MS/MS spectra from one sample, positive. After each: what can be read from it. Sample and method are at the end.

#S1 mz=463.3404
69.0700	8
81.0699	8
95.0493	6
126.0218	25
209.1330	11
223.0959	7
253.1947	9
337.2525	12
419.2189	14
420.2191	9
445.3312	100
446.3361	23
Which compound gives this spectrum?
Mass differences fit H2O to 445.3312. Best ion formula, uncertain: C28H47O5+. This scan alone may not settle the call. RT 351 s.
Ranked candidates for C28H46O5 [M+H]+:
Hippuristanol, CC1CC2(OC3CC4C5CCC6CC(O)CCC6(C)C5C(O)CC4(C)C3C2(C)O)OC1(C)C (0.25)
CC1(C)CCCC2(OC3CC4C5CCC6CC(O)CCC6(C)C5C(O)CC4(C)C3C2(C)O)O1 (0.16)
something else (0.59)

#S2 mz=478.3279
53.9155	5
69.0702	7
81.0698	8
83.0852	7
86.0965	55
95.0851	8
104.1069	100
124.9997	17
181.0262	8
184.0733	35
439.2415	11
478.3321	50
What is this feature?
Low-mass fragments fit 104.1069 C5H14NO+, 95.0851 C7H11+, 86.0965 C5H12N+, 83.0852 C6H11+, 81.0698 C6H9+. Ranked ion formulas (unconfirmed): C24H49NO6P+, score 0.74. Top candidate: [M+H]+ of C24H48NO6P. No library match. RT 361 s.

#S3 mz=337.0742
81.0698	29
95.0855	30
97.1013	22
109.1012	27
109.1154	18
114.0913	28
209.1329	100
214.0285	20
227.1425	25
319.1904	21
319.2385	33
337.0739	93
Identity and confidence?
Low-mass fragments fit 114.0913 C6H12NO+, 109.1012 C8H13+, 97.1013 C7H13+, 95.0855 C7H11+, 81.0698 C6H9+. No confident formula. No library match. RT 354 s.

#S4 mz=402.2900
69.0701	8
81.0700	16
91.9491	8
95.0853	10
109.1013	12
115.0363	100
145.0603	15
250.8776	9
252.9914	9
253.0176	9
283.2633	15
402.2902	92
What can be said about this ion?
Low-mass fragments fit 145.0603 C5H9N2O3+, 109.1013 C8H13+, 95.0853 C7H11+, 81.0700 C6H9+, 69.0701 C5H9+. No confident formula. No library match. RT 364 s.

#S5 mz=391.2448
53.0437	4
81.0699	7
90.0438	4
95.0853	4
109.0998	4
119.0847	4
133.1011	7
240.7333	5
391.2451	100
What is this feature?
Best ion formula, uncertain: C21H36NaO5+. This scan alone may not settle the call. RT 360 s.

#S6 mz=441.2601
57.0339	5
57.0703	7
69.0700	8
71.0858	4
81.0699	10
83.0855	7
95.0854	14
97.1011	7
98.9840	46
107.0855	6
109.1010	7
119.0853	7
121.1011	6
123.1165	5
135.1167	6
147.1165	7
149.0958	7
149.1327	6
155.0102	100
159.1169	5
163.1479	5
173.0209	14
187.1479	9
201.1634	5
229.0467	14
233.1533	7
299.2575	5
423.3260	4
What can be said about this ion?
A weak lead: LPG O-14:1, C20H41O8P, [M+H]+. RT 357 s.

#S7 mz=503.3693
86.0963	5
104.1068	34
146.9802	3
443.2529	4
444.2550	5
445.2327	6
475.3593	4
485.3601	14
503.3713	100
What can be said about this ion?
Mass differences fit H2O to 485.3601. Low-mass fragments fit 104.1068 C5H14NO+, 86.0963 C5H12N+. Ranked ion formulas (unconfirmed): C26H51N2O7+, score 0.48. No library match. RT 358 s.

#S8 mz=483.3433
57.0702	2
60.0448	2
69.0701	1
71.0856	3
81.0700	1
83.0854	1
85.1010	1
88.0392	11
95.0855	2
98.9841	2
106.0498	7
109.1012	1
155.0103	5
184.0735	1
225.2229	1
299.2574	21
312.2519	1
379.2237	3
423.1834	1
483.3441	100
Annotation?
Low-mass fragments fit 106.0498 C3H8NO3+, 88.0392 C3H6NO2+, 71.0856 C5H11+, 60.0448 C2H6NO+, 57.0702 C4H9+. Ranked ion formulas (unconfirmed): C26H47N2O6+, score 0.13. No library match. RT 349 s.

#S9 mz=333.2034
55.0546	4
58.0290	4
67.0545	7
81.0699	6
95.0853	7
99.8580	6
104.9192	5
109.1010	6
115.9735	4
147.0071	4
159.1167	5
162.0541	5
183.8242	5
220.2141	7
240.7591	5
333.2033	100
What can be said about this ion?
Best ion formula, uncertain: C18H30NaO4+. This scan alone may not settle the call. RT 353 s.

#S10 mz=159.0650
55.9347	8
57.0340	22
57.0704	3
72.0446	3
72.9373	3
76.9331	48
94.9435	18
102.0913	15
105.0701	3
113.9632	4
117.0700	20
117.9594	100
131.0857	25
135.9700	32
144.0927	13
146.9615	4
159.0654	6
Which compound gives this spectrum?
Reads as inorganic or metal-containing ion. This scan alone may not settle the call. RT 352 s.

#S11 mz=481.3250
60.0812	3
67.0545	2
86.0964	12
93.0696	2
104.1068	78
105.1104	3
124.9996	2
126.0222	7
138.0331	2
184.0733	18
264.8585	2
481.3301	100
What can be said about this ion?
Low-mass fragments fit 104.1068 C5H14NO+, 86.0964 C5H12N+. No confident formula. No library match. RT 359 s.

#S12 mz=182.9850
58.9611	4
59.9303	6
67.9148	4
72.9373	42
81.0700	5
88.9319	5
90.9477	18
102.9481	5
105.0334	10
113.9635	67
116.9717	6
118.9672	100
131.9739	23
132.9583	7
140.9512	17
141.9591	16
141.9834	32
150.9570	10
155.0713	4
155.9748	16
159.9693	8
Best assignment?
Reads as inorganic or metal-containing ion. RT 358 s.

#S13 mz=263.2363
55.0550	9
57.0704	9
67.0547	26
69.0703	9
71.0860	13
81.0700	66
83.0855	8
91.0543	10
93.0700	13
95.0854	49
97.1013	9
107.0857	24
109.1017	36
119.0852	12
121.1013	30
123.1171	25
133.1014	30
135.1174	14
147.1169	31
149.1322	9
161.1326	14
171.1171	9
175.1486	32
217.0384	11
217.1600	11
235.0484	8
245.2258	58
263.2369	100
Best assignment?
Mass differences fit H2O to 245.2258. Composition C18H31O+; not identified further. Class: Fatty Acyls. RT 359 s.

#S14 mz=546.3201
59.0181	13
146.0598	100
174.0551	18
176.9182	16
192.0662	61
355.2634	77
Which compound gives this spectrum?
Best ion formula, uncertain: C34H44NO5+. Another ion of the same compound would help confirm this. RT 357 s.

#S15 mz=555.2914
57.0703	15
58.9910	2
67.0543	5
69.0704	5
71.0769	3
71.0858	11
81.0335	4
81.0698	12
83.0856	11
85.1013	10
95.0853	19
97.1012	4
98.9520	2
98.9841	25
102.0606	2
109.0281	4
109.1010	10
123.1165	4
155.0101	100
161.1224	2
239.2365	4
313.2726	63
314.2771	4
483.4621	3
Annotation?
Probably LPI 16:0, C25H49O12P, as [M+H-H2O]+. RT 364 s.

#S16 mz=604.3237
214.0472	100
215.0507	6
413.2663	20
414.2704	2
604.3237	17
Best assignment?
Best ion formula, uncertain: C34H47NNaO7+. RT 355 s.
Ranked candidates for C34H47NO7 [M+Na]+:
CC(CCC(=O)O)C1CCC2C3C(O)CC4CC(OC(=O)CC5C(=O)Nc6ccccc65)CCC4(C)C3CC(O)C12C (in silico) (0.23)
something else (0.77)

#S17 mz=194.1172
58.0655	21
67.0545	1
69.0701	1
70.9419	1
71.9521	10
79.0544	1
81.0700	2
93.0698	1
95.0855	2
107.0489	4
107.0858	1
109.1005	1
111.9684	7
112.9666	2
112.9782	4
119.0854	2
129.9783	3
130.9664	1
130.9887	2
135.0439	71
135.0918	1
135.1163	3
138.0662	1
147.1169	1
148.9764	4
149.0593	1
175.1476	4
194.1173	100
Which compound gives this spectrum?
Mass differences fit C3H9N to 135.0439. Likely formula C11H16NO2 ([M]+, ion C11H16NO2+). RT 361 s.
Ranked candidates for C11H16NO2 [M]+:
(4-carboxyphenyl)methyl-trimethylazanium, C[N+](C)(C)Cc1ccc(C(=O)O)cc1 (0.48)
(3-carboxyphenyl)methyl-trimethylazanium, C[N+](C)(C)Cc1cccc(C(=O)O)c1 (0.03)
something else (0.49)

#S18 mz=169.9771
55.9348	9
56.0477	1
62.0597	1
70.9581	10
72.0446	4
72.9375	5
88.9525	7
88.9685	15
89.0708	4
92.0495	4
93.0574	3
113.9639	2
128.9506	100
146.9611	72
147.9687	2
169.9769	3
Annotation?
Reads as inorganic or metal-containing ion. RT 364 s.

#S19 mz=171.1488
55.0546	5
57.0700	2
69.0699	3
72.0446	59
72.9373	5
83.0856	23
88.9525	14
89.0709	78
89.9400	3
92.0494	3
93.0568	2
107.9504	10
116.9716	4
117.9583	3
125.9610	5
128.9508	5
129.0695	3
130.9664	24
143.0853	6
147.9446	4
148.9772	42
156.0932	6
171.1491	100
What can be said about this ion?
[M+H]+ of C9H18N2O; best candidate, uncertain: 3-Cyclohexyl-1,1-dimethylurea, CN(C)C(=O)NC1CCCCC1. RT 351 s.
Ranked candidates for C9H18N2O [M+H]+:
3-Cyclohexyl-1,1-dimethylurea, CN(C)C(=O)NC1CCCCC1 (0.58)
something else (0.42)

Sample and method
Source: Mus musculus
Mass spectrometer: Q Exactive
Study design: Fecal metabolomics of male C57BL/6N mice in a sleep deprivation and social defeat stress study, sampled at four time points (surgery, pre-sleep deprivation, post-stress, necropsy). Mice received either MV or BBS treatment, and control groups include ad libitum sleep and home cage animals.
Treatment: BBS (control)
Strain: C57BL/6N
Time: surgery
Extract: methanol-water (1:1)
Material: stool
Sleep: ad libitum
Latitude and longitude as deposited: 42.06 N, 87.67 W
Method: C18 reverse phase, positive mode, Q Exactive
Project: ONR Primary - Stool
